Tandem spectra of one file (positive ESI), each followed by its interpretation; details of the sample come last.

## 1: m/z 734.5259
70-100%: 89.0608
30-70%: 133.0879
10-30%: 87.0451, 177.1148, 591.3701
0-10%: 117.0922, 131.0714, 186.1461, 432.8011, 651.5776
Best ion formula, uncertain: C35H76NO14+. This scan alone may not settle the call. RT = 579 s

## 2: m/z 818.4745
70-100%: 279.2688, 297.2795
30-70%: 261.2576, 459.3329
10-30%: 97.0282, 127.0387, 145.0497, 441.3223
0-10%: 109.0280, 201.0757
Fragments with one fitting formula: 145.0497 C6H9O4+, 127.0387 C6H7O3+, 109.0280 C6H5O2+, 97.0282 C5H5O2+. RT = 580 s

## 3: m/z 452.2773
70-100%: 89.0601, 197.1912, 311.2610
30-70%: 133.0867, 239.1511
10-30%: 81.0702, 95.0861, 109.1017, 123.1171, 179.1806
Fragment formulas: 109.1017 C8H13+, 95.0861 C7H11+, 89.0601 C4H9O2+, 81.0702 C6H9+. Ion formula C21H43NO7P+; adduct and structure open. RT = 582 s

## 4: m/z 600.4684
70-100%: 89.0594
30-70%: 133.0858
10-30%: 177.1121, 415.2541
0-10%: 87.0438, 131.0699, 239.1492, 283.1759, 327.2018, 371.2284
Fragment formulas: 415.2541 C18H39O10+, 327.2018 C14H31O8+, 177.1121 C8H17O4+, 133.0858 C6H13O3+, 89.0594 C4H9O2+, 87.0438 C4H7O2+. [M+NH4]+ of C30H62O10; probably Polidocanol, CCCCCCCCCCCCOCCOCCOCCOCCOCCOCCOCCOCCOCCO or a near isomer. Likely class: Organooxygen compounds. Confidence 0.86. RT = 582 s.
Possible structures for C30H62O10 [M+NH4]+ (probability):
Polidocanol, CCCCCCCCCCCCOCCOCCOCCOCCOCCOCCOCCOCCOCCO (0.86)
other (0.14)

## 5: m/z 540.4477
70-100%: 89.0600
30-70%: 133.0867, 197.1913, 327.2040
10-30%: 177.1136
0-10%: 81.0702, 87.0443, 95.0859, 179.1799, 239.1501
Main product ions: 179.1799 C13H23+, 95.0859 C7H11+, 87.0443 C4H7O2+. [M+NH4]+ of C28H58O8; a weak lead is CCCCCCCCCCCCCCOCCOCCOCCOCCOCCOCCOCCO or something close to it. Likely class: Organooxygen compounds. Confidence 0.59. RT = 583 s.
Possible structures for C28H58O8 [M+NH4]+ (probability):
CCCCCCCCCCCCCCOCCOCCOCCOCCOCCOCCOCCO (0.59)
other (0.41)

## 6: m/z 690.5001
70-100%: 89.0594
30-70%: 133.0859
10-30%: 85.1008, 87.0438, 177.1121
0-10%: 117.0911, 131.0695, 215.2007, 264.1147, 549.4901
Fragment formulas: 177.1121 C8H17O4+, 133.0859 C6H13O3+, 89.0594 C4H9O2+. Tentatively CCCCCCCCCOCCOCCOCCOCCOCCOCCOCCOCCOCCOCCOCCOCCO (C33H68O13, [M+NH4]+). Likely class: Organooxygen compounds. Confidence 0.50. RT = 588 s.
Possible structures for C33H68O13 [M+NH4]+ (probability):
CCCCCCCCCOCCOCCOCCOCCOCCOCCOCCOCCOCCOCCOCCOCCO (0.50)
other (0.50)

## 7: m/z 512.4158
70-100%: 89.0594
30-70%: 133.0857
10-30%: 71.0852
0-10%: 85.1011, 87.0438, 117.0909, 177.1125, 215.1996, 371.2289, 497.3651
Fragment formulas: 133.0857 C6H13O3+, 89.0594 C4H9O2+, 71.0852 C5H11+. [M+NH4]+ of C26H54O8; a weak lead is Dodecylheptaglycol, CCCCCCCCCCCCOCCOCCOCCOCCOCCOCCOCCO or something close to it. Likely class: Organooxygen compounds. Confidence 0.67. RT = 591 s.
Possible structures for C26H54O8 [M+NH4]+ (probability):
Dodecylheptaglycol, CCCCCCCCCCCCOCCOCCOCCOCCOCCOCCOCCO (0.67)
other (0.33)

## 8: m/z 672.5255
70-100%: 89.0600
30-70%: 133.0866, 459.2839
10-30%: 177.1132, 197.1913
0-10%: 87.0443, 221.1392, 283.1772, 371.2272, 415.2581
Fragments with one fitting formula: 89.0600 C4H9O2+, 87.0443 C4H7O2+. RT = 595 s

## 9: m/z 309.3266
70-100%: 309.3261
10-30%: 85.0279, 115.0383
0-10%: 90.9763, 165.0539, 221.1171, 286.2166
Fragments with one fitting formula: 85.0279 C4H5O2+. RT = 597 s

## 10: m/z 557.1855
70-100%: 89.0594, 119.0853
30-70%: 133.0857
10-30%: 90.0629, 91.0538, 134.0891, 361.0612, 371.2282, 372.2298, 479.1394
Fragments with one fitting formula: 133.0857 C6H13O3+, 119.0853 C9H11+, 91.0538 C7H7+, 89.0594 C4H9O2+. RT = 603 s

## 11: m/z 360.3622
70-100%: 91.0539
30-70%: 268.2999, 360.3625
Main product ions: 268.2999 C18H38N+, 91.0539 C7H7+. [M]+ of C25H46N; a weak lead is Cetalkonium, CCCCCCCCCCCCCCCC[N+](C)(C)Cc1ccccc1 or something close to it. Likely class: Benzene and substituted derivatives. Confidence 0.65. RT = 603 s.
Possible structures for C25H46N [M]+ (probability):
Cetalkonium, CCCCCCCCCCCCCCCC[N+](C)(C)Cc1ccccc1 (0.65)
benzyl(trihexyl)azanium, CCCCCC[N+](CCCCCC)(CCCCCC)Cc1ccccc1 (0.04)
other (0.31)

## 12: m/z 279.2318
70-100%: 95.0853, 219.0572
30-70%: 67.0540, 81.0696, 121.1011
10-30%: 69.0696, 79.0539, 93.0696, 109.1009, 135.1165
Main product ions: 95.0853 C7H11+, 81.0696 C6H9+. Ion formula C18H31O2+; adduct and structure open. Confidence 1.00. RT = 610 s

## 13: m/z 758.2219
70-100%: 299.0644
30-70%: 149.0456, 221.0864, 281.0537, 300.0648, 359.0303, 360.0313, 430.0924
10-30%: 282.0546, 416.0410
Fragments with one fitting formula: 149.0456 C6H5N4O+. RT = 613 s

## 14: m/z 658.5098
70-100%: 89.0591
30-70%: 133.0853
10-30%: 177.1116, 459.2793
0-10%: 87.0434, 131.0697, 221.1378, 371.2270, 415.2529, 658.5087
Fragment formulas: 459.2793 C20H43O11+, 133.0853 C6H13O3+, 89.0591 C4H9O2+. C33H72NO11+; most likely C33H68O11 as [M+NH4]+. No structure assigned. Likely class: Organooxygen compounds. Confidence 0.78. RT = 613 s.
Possible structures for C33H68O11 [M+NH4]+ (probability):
C13-Alcohol-10-ethoxylate, CCCCCCCCCCCCCOCCOCCOCCOCCOCCOCCOCCOCCOCCOCCO (0.23)
CCCCCCCCCCCC(C)OCCOCCOCCOCCOCCOCCOCCOCCOCCOCCO (0.20)
CC(C)CCCCCCCCCCOCCOCCOCCOCCOCCOCCOCCOCCOCCOCCO (0.05)
other (0.52)

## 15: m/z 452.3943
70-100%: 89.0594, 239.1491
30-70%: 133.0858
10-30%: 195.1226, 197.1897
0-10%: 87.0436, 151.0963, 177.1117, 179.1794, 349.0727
Peaks explained: 239.1491 C10H23O6+, 197.1897 C13H25O+. [M+NH4]+ of C24H50O6; probably CCCCCCCCCCCCCCOCCOCCOCCOCCOCCO or a near isomer. Likely class: Organooxygen compounds. Confidence 0.74. RT = 618 s.
Possible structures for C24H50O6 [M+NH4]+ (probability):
CCCCCCCCCCCCCCOCCOCCOCCOCCOCCO (0.74)
other (0.26)

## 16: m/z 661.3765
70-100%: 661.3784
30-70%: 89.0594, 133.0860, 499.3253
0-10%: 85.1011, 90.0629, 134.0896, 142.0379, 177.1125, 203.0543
Fragment formulas: 499.3253 C27H47O8+, 203.0543 C8H11O6+, 177.1125 C8H17O4+, 133.0860 C6H13O3+, 89.0594 C4H9O2+, 85.1011 C6H13+. Best ion formula, uncertain: C31H58NaO13+. Confidence 0.51. RT = 619 s.
Possible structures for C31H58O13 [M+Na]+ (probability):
CCCCCCC(CCCCCCCCCCC(=O)OC)OC1OC(CO)C(O)C(O)C1OC1OC(CO)C(O)C(O)C1O (0.12)
other (0.88)

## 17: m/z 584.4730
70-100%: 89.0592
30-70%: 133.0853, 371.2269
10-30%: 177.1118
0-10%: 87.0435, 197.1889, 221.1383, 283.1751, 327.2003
Fragments: 371.2269 C16H35O9+, 177.1118 C8H17O4+, 133.0853 C6H13O3+, 89.0592 C4H9O2+. [M+NH4]+ of C30H62O9; a weak lead is CCCCCCCCCCCCCCOCCOCCOCCOCCOCCOCCOCCOCCO or something close to it. Likely class: Organooxygen compounds. Confidence 0.60. RT = 621 s.
Possible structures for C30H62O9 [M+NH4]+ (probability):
CCCCCCCCCCCCCCOCCOCCOCCOCCOCCOCCOCCOCCO (0.60)
other (0.40)

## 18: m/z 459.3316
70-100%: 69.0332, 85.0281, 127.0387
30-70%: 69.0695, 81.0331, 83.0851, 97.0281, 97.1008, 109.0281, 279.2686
Neutral losses: C6H12O6 to 279.2686. Main product ions: 127.0387 C6H7O3+, 109.0281 C6H5O2+, 97.0281 C5H5O2+, 85.0281 C4H5O2+, 69.0695 C5H9+, 69.0332 C4H5O+. Best ion formula, uncertain: C25H47O7+. Confidence 0.66. RT = 627 s

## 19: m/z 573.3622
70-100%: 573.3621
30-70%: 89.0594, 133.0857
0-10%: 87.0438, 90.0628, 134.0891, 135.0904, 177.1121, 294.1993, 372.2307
Fragments with one fitting formula: 133.0857 C6H13O3+, 89.0594 C4H9O2+, 87.0438 C4H7O2+. RT = 632 s

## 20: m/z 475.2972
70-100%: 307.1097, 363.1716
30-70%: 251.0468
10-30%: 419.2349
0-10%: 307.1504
Neutral losses: C4H8 to 419.2349. Tentatively bis(2,4-ditert-butylphenyl) hydrogen phosphate, CC(C)(C)c1ccc(OP(=O)(O)Oc2ccc(C(C)(C)C)cc2C(C)(C)C)c(C(C)(C)C)c1 (C28H43O4P, [M+H]+). Likely class: Organic phosphoric acids and derivatives. Confidence 0.59. RT = 634 s.
Possible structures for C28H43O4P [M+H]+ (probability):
bis(2,4-ditert-butylphenyl) hydrogen phosphate, CC(C)(C)c1ccc(OP(=O)(O)Oc2ccc(C(C)(C)C)cc2C(C)(C)C)c(C(C)(C)C)c1 (0.59)
other (0.41)

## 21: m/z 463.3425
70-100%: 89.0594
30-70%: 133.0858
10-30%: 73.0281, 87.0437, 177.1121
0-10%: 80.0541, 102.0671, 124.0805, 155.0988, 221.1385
Fragments with one fitting formula: 133.0858 C6H13O3+, 89.0594 C4H9O2+, 87.0437 C4H7O2+, 73.0281 C3H5O2+. RT = 635 s

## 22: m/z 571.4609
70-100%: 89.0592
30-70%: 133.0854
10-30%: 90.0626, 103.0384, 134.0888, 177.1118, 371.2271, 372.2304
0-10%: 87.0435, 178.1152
C29H64NO9+; most likely C29H60O9 as [M+NH4]+. No structure assigned. Likely class: Organooxygen compounds. The selected precursor is its M+1 isotope peak. Confidence 0.87. RT = 644 s

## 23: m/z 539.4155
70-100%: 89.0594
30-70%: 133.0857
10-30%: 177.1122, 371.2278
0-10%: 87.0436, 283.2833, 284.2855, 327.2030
Fragment formulas: 371.2278 C16H35O9+, 177.1122 C8H17O4+, 133.0857 C6H13O3+, 89.0594 C4H9O2+. [M+H]+ of C28H58O9; probably Octaethylene glycol monododecyl ether, CCCCCCCCCCCCOCCOCCOCCOCCOCCOCCOCCOCCO or a near isomer. Likely class: Organooxygen compounds. Confidence 0.79. RT = 648 s.
Possible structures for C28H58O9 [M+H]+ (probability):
Octaethylene glycol monododecyl ether, CCCCCCCCCCCCOCCOCCOCCOCCOCCOCCOCCOCCO (0.79)
other (0.21)

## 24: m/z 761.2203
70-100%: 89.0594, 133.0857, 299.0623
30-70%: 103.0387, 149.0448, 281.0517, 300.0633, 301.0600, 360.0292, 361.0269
Fragments with one fitting formula: 133.0857 C6H13O3+, 103.0387 C4H7O3+, 89.0594 C4H9O2+. RT = 657 s

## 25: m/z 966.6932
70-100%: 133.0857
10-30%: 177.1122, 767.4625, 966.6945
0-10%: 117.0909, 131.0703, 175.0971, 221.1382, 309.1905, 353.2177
Main product ions: 767.4625 C34H71O18+, 177.1122 C8H17O4+, 133.0857 C6H13O3+. C47H100NO18+; most likely C47H96O18 as [M+NH4]+. No structure assigned. Confidence 0.80. RT = 658 s.
Possible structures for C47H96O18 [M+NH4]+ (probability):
CCCCCCCCCCCCCOCCOCCOCCOCCOCCOCCOCCOCCOCCOCCOCCOCCOCCOCCOCCOCCOCCO (0.30)
CC(C)CCCCCCCCCCOCCOCCOCCOCCOCCOCCOCCOCCOCCOCCOCCOCCOCCOCCOCCOCCOCCO (0.08)
other (0.62)

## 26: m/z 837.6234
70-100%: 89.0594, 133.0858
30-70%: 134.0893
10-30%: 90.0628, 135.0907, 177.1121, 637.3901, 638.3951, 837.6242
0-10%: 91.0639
Fragments with one fitting formula: 133.0858 C6H13O3+, 89.0594 C4H9O2+. RT = 660 s

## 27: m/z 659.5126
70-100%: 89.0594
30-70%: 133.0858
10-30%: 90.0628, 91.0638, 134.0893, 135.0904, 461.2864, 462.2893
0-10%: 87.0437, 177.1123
Best ion formula, uncertain: C33H72NO11+. The selected precursor is its M+1 isotope peak. Confidence 0.55. RT = 664 s

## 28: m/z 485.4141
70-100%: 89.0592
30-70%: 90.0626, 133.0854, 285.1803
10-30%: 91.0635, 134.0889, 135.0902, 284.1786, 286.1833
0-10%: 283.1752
Fragments with one fitting formula: 133.0854 C6H13O3+, 89.0592 C4H9O2+. RT = 668 s

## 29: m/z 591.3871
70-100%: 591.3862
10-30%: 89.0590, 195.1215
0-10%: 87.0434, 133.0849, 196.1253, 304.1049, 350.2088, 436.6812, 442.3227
C29H60KO9+; most likely C29H60O9 as [M+K]+. No structure assigned. This ion alone may not settle the call. Confidence 0.84. RT = 669 s

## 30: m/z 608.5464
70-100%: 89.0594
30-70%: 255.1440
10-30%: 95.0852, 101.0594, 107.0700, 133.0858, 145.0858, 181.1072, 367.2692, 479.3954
Peaks explained: 367.2692 C18H39O7+, 255.1440 C10H23O7+, 181.1072 C7H17O5+, 145.0858 C7H13O3+. C34H74NO7+; most likely C34H70O7 as [M+NH4]+. No structure assigned. Confidence 0.88. RT = 675 s

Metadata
Species: Amycolatopsis japonicum
Mass spectrometer: Orbitrap ID-X
Preparation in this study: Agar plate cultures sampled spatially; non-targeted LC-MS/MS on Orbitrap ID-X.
Study design: Spatial metabolomics of Amycolatopsis japonicum on agar plates interacting with different soil bacterial strains. The design compares a strain with a deletion of the EDDS biosynthesis gene with a strain of Sp44 as interaction partners, sampled at several positions on the plate.
This injection: setting: agar plate
Data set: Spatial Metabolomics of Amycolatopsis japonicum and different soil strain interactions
